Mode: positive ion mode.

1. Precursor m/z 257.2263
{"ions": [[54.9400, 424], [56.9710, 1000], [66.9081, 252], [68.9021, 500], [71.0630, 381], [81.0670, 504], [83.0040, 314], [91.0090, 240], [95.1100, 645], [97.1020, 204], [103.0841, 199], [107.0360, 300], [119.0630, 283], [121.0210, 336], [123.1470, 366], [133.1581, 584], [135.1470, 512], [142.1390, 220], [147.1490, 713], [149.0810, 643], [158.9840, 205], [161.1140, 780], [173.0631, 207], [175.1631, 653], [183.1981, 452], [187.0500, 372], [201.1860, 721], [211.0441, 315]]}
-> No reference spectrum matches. No formula scored well. Elutes at 2443 s.

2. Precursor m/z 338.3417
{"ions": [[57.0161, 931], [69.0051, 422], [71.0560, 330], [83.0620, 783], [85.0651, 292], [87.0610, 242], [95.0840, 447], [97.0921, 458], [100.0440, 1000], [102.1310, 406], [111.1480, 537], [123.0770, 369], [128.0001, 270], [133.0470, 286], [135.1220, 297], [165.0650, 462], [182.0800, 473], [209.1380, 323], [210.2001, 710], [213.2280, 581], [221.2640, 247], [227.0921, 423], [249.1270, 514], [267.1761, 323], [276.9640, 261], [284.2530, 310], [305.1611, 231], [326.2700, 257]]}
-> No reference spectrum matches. No formula scored well. Elutes at 2443 s.

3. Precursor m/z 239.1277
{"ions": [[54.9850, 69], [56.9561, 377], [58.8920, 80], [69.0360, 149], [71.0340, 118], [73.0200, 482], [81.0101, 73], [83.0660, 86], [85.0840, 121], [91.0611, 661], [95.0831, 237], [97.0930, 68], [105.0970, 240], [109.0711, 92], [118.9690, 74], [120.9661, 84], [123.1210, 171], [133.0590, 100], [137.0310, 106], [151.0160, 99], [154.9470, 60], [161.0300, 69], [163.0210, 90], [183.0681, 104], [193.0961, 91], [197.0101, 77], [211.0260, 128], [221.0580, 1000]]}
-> Tentative composition C13H19O4+. Much of the strong signal is not assigned to this ion. Elutes at 2443 s.

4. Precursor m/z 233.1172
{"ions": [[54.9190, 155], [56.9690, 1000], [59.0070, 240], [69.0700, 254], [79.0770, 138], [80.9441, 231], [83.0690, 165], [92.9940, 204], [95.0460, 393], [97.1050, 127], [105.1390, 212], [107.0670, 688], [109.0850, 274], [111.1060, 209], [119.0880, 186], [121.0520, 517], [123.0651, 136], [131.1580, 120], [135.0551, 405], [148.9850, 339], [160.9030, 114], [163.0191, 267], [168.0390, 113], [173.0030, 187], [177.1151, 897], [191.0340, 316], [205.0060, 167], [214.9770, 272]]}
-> Tentative composition C14H17O3+. Another ion of the same compound would help confirm this. Much of the strong signal is not assigned to this ion. Elutes at 2443 s.

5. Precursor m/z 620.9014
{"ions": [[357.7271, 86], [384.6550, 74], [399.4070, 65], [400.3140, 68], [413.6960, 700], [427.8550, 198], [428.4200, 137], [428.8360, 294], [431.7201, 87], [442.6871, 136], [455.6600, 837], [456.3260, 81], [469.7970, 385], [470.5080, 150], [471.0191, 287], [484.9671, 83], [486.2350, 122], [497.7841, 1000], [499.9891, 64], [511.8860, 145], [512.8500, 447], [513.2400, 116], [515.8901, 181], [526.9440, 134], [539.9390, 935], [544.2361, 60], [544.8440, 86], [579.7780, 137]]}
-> Likely inorganic or metal-containing ion. Estimated probability 0.65. Elutes at 2443 s.

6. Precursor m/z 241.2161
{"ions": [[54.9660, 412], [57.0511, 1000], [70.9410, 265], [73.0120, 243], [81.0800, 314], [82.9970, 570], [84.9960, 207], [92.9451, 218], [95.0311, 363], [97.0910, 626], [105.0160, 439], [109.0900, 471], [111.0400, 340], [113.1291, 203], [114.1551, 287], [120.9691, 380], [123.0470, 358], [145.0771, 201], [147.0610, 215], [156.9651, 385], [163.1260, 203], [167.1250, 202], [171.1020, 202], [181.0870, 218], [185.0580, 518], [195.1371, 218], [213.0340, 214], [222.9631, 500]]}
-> Tentative composition C15H29O2+. Much of the strong signal is not assigned to this ion. Elutes at 2444 s.

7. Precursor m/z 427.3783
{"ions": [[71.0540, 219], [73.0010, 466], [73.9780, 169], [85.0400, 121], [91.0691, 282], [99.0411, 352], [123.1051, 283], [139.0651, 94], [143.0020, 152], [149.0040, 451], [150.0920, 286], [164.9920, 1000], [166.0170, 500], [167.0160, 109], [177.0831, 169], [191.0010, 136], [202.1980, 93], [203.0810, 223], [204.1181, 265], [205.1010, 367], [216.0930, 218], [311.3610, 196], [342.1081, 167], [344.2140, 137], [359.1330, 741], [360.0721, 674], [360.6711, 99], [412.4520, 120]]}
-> Tentative composition C26H51O4+. This scan alone may not settle the call. Much of the strong signal is not assigned to this ion. Elutes at 2444 s.

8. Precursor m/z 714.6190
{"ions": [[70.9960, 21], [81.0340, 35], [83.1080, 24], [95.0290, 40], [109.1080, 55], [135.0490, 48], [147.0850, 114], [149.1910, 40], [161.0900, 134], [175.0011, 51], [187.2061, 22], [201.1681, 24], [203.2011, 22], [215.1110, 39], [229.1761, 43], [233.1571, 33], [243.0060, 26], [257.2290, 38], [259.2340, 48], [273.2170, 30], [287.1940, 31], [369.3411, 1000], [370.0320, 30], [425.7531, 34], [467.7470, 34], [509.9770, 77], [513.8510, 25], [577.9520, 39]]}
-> Ion formula C49H80NO2+; adduct and structure open. This scan alone may not settle the call. Elutes at 2444 s.

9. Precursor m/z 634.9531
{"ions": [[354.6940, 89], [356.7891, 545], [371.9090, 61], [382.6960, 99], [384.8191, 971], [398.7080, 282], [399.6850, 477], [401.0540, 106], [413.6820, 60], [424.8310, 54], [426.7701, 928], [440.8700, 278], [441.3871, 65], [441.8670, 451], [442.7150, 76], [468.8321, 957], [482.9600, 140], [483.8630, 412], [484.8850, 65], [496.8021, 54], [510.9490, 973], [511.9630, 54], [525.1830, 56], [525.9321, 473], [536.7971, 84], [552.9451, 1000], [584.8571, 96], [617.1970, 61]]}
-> Likely inorganic or metal-containing ion. Estimated probability 0.65. Elutes at 2444 s.

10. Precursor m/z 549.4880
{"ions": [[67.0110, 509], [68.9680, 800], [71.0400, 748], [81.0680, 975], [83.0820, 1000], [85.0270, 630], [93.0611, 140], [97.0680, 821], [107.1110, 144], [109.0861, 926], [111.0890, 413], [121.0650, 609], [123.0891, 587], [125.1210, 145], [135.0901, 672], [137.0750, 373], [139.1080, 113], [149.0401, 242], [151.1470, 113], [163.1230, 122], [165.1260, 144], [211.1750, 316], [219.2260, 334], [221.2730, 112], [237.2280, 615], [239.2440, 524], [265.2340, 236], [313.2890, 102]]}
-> Tentative composition C35H65O4+. Elutes at 2444 s.

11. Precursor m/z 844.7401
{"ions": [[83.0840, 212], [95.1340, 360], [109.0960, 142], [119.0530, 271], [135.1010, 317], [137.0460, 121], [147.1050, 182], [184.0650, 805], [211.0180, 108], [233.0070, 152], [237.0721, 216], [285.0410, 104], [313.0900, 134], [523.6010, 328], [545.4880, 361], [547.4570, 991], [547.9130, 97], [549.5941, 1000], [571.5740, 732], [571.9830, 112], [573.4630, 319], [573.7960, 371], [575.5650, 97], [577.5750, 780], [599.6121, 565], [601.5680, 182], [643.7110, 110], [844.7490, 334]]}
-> Tentative composition C53H98NO6+. Elutes at 2444 s.

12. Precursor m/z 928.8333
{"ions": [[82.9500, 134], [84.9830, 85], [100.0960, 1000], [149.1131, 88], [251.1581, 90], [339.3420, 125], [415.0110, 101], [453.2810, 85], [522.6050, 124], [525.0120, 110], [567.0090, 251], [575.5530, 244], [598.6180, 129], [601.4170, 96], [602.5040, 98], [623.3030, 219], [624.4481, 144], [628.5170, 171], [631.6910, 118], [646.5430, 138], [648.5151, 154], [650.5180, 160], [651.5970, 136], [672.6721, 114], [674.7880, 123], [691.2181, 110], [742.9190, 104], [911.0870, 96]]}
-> Tentative composition C59H110NO6+. Elutes at 2444 s.

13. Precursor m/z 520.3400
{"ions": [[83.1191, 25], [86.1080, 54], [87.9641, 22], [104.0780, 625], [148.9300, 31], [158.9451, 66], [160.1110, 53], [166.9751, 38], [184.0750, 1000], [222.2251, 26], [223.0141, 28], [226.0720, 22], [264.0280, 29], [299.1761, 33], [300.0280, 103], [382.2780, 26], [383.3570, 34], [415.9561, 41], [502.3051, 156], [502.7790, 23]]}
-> Tentatively the lipid LPC 18:2 (C26H50NO7P, [M+H]+). Estimated probability 0.57. Elutes at 2444 s.
Fragment ions: 160.1110 C11H14N+ | 184.0750 C12H10NO+ | 502.3051 C26H47O7P+•

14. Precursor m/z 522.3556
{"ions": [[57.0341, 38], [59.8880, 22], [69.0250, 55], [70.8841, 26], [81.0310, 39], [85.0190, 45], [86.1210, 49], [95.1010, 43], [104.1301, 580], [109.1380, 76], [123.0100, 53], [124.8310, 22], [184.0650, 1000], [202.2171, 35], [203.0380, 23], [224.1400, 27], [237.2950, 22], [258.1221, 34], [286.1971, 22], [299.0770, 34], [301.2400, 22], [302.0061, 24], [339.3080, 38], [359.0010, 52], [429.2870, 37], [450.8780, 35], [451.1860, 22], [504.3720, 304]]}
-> Tentative composition C26H53NO7P+. Estimated probability 0.85. Elutes at 2444 s.

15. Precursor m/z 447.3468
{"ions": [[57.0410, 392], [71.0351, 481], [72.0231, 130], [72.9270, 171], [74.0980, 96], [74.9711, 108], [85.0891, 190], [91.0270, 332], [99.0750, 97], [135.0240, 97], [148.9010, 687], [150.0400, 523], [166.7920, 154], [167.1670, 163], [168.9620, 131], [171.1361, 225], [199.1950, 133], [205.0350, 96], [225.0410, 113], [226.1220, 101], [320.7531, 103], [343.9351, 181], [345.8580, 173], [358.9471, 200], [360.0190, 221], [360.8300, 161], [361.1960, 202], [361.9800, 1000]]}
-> Tentative composition C28H47O4+. Much of the strong signal is not assigned to this ion. Elutes at 2445 s.

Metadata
Species: Homo sapiens
Instrument: Orbitrap Eclipse
Material: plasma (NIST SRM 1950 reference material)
Method: MS/MS in quadrupole linear ion trap
Dataset: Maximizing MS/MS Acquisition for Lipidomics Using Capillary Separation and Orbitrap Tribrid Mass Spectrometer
